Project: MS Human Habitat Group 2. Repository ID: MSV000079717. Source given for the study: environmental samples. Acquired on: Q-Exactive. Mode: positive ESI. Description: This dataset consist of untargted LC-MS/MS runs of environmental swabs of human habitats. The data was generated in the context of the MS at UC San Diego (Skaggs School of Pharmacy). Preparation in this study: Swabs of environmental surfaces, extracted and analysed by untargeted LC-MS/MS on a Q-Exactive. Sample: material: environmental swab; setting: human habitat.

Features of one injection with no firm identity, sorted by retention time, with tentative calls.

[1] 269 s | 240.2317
81.070 5 C6H9+ (C9H21NO lost)
83.086 3 C6H11+ (C9H19NO lost)
85.065 2 C5H9O+ (C10H21N lost)
85.103 2
93.070 4 C7H9+ (C8H21NO lost)
95.050 2 C6H7O+ (C9H23N lost)
95.086 7 C7H11+ (C8H19NO lost)
97.066 2
97.102 2 C7H13+ (C8H17NO lost)
98.060 12 C5H8NO+ (C10H22 lost)
99.044 2
99.082 2
105.035 1
107.086 2 C8H11+ (C7H19NO lost)
109.066 2
109.102 5 C8H13+ (C7H17NO lost)
113.061 1
119.087 2
121.103 3
123.082 1
123.117 2 C9H15+ (C6H15NO lost)
125.098 2
133.103 1
137.098 2
163.078 2
183.177 4
223.170 2
240.232 100 C15H30NO+ (precursor)
Assignment: Ion formula probably C15H30NO+.

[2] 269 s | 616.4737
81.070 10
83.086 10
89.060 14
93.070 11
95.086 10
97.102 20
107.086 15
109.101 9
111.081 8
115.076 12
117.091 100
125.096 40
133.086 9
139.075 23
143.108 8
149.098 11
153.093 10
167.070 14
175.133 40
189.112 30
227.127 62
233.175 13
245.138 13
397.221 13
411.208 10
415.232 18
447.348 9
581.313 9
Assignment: Fragments with one fitting formula: 133.086 C6H13O3+, 125.096 C8H13O+, 117.091 C6H13O2+, 115.076 C6H11O2+, 111.081 C7H11O+, 109.101 C8H13+, 107.086 C8H11+, 97.102 C7H13+, 95.086 C7H11+, 93.070 C7H9+, 89.060 C4H9O2+, 83.086 C6H11+, 81.070 C6H9+.

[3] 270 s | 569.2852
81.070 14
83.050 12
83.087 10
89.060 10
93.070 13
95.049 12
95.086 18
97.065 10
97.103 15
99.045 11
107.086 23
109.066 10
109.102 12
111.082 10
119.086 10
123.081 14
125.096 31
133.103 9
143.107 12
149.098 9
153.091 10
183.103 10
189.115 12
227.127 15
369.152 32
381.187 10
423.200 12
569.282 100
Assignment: Fragments with one fitting formula: 143.107 C8H15O2+, 125.096 C8H13O+, 119.086 C9H11+, 109.102 C8H13+, 107.086 C8H11+, 97.065 C6H9O+, 95.086 C7H11+, 95.049 C6H7O+, 93.070 C7H9+, 89.060 C4H9O2+, 83.050 C5H7O+, 81.070 C6H9+. Commonly read as 89.060 (polyethylene glycol unit), though other structures fit.

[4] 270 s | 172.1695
81.071 3 C6H9+ (C4H13NO lost)
83.087 2
88.076 18 C4H10NO+ (C6H12 lost)
89.071 3
89.080 1
91.056 1
93.071 1
95.086 3 C7H11+ (C3H11NO lost)
97.066 1
99.082 1
100.077 1
100.114 2
102.092 11 C5H12NO+ (C5H10 lost)
107.087 1
109.101 5 C8H13+ (C2H9NO lost)
116.107 3 C6H14NO+ (C4H8 lost)
117.071 1
119.087 1
122.021 1
128.145 1
130.063 1
131.086 6
145.103 3
148.977 3
150.016 2
154.125 1
155.109 1
172.169 100 C10H22NO+ (precursor)
Assignment: Ion formula probably C10H22NO+. The call may need more than this one scan.
Structure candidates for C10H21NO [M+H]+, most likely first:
- Decanamide, CCCCCCCCCC(N)=O 0.11
- something else 0.89

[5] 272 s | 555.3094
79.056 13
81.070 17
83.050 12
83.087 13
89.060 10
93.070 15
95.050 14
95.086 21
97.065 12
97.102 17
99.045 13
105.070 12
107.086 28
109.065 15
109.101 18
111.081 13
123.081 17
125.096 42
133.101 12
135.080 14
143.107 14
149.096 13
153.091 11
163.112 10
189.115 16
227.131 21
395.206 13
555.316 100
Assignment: Fragments with one fitting formula: 163.112 C11H15O+, 149.096 C10H13O+, 143.107 C8H15O2+, 135.080 C9H11O+, 133.101 C10H13+, 125.096 C8H13O+, 111.081 C7H11O+, 109.101 C8H13+, 109.065 C7H9O+, 107.086 C8H11+, 105.070 C8H9+, 99.045 C5H7O2+, 97.102 C7H13+, 97.065 C6H9O+, 95.086 C7H11+, 95.050 C6H7O+, 93.070 C7H9+, 89.060 C4H9O2+, 83.050 C5H7O+, 81.070 C6H9+. Commonly read as 89.060 (polyethylene glycol unit), though other structures fit. Candidate ion formulas, none certain: C28H47N2O7S+ 0.49.

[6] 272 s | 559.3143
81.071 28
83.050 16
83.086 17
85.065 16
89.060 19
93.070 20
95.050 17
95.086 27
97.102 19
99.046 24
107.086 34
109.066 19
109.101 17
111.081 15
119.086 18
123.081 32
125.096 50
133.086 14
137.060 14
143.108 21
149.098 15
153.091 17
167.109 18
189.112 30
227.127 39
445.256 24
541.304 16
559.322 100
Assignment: Losses from the precursor: H2O to 541.304. Fragments with one fitting formula: 133.086 C6H13O3+, 125.096 C8H13O+, 119.086 C9H11+, 111.081 C7H11O+, 109.101 C8H13+, 107.086 C8H11+, 97.102 C7H13+, 95.086 C7H11+, 95.050 C6H7O+, 93.070 C7H9+, 89.060 C4H9O2+, 85.065 C5H9O+, 83.086 C6H11+, 83.050 C5H7O+. Commonly read as 133.086 (polyethylene glycol unit), 89.060 (polyethylene glycol unit), though other structures fit.

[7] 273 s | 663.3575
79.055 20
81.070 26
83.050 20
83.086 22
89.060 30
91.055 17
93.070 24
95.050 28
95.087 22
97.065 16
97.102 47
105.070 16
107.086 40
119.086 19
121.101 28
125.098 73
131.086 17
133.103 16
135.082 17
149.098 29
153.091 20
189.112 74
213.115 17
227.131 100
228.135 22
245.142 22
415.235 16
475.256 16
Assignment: Ion formula probably C32H55O14+. This scan alone may not settle the call.

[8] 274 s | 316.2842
81.070 24 C6H9+
83.086 22 C6H11+
85.066 8
93.070 12 C7H9+
95.086 26 C7H11+
97.065 8 C6H9O+
97.102 12 C7H13+
107.086 13 C8H11+
109.101 16 C8H13+
111.082 11
113.060 17 C6H9O2+
121.103 9
125.096 12 C8H13O+ (C10H25NO2 lost)
129.093 10
135.117 18 C10H15+ (C8H23NO3 lost)
139.112 8 C9H15O+ (C9H23NO2 lost)
153.127 21 C10H17O+ (C8H21NO2 lost)
163.150 8
171.138 16 C10H19O2+ (C8H19NO lost)
181.159 8
250.252 21 C17H32N+ (CH6O3 lost)
260.236 8
262.253 8 C18H32N+ (3 H2O lost)
278.248 13
280.263 100 C18H34NO+ (2 H2O lost)
281.212 14
281.266 25
283.190 13
Assignment: Ion C18H38NO3+, likely [M+H]+ of C18H37NO3; structure open.

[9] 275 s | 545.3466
79.055 10 C6H7+
81.070 22 C6H9+
83.050 16 C5H7O+
89.060 13
93.070 16 C7H9+
95.050 18 C6H7O+
95.086 21 C7H11+
97.065 11 C6H9O+
97.102 15 C7H13+
99.045 18 C5H7O2+
105.070 12 C8H9+
107.086 22 C8H11+
109.065 13 C7H9O+
109.102 15 C8H13+
111.081 12 C7H11O+
123.081 28
125.096 33 C8H13O+
133.101 12 C10H13+
135.081 11 C9H11O+
143.107 13 C8H15O2+
149.096 17 C10H13O+
151.075 11 C9H11O2+
189.113 13
227.127 16
243.121 11
429.262 28 C24H38NaO5+ (C6H12O2 lost)
430.263 10
545.348 100 C30H50NaO7+ (precursor)
Assignment: Ion formula probably C30H50NaO7+. This scan alone may not settle the call.

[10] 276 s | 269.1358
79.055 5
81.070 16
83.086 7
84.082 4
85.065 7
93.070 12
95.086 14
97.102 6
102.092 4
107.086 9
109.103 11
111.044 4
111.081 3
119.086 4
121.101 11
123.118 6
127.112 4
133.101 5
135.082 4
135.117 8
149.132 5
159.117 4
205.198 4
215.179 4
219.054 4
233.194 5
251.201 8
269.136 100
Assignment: Fragments with one fitting formula: 159.117 C12H15+, 133.101 C10H13+, 127.112 C8H15O+, 119.086 C9H11+, 111.081 C7H11O+, 107.086 C8H11+, 102.092 C5H12NO+, 97.102 C7H13+, 95.086 C7H11+, 93.070 C7H9+, 85.065 C5H9O+, 83.086 C6H11+, 81.070 C6H9+, 79.055 C6H7+.

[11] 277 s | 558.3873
81.070 4 C6H9+
83.050 3
83.086 3
89.060 14 C4H9O2+
93.070 5 C7H9+
95.050 3
95.086 5 C7H11+
97.102 4
99.044 4 C5H7O2+
107.086 6 C8H11+
109.065 4
109.101 5 C8H13+
111.081 4 C7H11O+
119.086 3
121.101 3
123.081 5
125.096 10 C8H13O+
127.112 3
133.086 8 C6H13O3+
143.107 4
149.096 3
153.090 3
171.138 100 C10H19O2+
172.141 12
189.112 4
213.111 3
227.127 5 C12H19O4+
343.188 3
Assignment: [M+NH4]+ of C26H52O11; best candidate, uncertain: CCCCCCCC(=O)OCCOCCOCCOCCOCCOCCOCCOCCOCCO. This scan alone may not settle the call.
Structure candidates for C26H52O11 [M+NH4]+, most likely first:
- CCCCCCCC(=O)OCCOCCOCCOCCOCCOCCOCCOCCOCCO 0.50
- CCCCC(CC)C(=O)OCCOCCOCCOCCOCCOCCOCCOCCOCCO 0.03
- something else 0.47

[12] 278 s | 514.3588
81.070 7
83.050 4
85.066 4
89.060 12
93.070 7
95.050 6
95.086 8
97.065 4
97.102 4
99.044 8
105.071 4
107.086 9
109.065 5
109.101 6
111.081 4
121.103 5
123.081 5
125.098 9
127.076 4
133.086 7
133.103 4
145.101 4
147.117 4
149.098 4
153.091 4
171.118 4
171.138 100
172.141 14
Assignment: Fragments with one fitting formula: 133.086 C6H13O3+, 109.101 C8H13+, 107.086 C8H11+, 99.044 C5H7O2+, 95.086 C7H11+, 95.050 C6H7O+, 93.070 C7H9+, 89.060 C4H9O2+, 81.070 C6H9+.

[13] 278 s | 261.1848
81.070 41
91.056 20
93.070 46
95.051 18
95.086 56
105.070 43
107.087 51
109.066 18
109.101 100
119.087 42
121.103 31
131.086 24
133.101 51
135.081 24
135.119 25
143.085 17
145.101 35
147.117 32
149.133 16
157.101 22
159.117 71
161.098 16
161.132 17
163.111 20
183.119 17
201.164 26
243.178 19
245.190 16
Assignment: Losses from the precursor: C2H4O2 to 201.164. Candidate ion formulas, none certain: C17H25O2+ 0.85. If C17H25O2+: assigned ions: 201.164 C15H21+, 163.111 C11H15O+, 161.132 C12H17+, 159.117 C12H15+, 157.101 C12H13+, 149.133 C11H17+, 147.117 C11H15+, 145.101 C11H13+, 143.085 C11H11+, 135.081 C9H11O+, 133.101 C10H13+, 131.086 C10H11+, 109.101 C8H13+, 105.070 C8H9+, 95.086 C7H11+, 93.070 C7H9+, 81.070 C6H9+.

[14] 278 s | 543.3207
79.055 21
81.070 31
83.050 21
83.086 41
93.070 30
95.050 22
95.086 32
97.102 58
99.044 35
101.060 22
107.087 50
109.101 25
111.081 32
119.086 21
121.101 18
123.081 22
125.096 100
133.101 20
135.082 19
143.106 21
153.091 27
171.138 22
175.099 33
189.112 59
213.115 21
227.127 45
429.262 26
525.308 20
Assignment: Fragments with one fitting formula: 171.138 C10H19O2+, 143.106 C8H15O2+, 133.101 C10H13+, 125.096 C8H13O+, 121.101 C9H13+, 119.086 C9H11+, 111.081 C7H11O+, 109.101 C8H13+, 101.060 C5H9O2+, 99.044 C5H7O2+, 97.102 C7H13+, 95.086 C7H11+, 95.050 C6H7O+, 93.070 C7H9+, 83.086 C6H11+, 83.050 C5H7O+, 81.070 C6H9+, 79.055 C6H7+. Candidate ion formulas, none certain: C27H48N2O7P+ 0.15.

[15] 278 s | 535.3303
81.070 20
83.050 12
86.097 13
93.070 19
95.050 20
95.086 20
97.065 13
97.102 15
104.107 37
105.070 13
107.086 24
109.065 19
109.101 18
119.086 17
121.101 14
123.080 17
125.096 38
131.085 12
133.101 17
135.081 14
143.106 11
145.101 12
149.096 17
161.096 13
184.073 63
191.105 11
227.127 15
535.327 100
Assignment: Fragments with one fitting formula: 149.096 C10H13O+, 145.101 C11H13+, 135.081 C9H11O+, 133.101 C10H13+, 131.085 C10H11+, 125.096 C8H13O+, 121.101 C9H13+, 119.086 C9H11+, 109.101 C8H13+, 109.065 C7H9O+, 107.086 C8H11+, 105.070 C8H9+, 104.107 C5H14NO+, 97.102 C7H13+, 97.065 C6H9O+, 95.086 C7H11+, 95.050 C6H7O+, 93.070 C7H9+, 86.097 C5H12N+, 83.050 C5H7O+, 81.070 C6H9+. Commonly read as 104.107 (choline), though other structures fit.
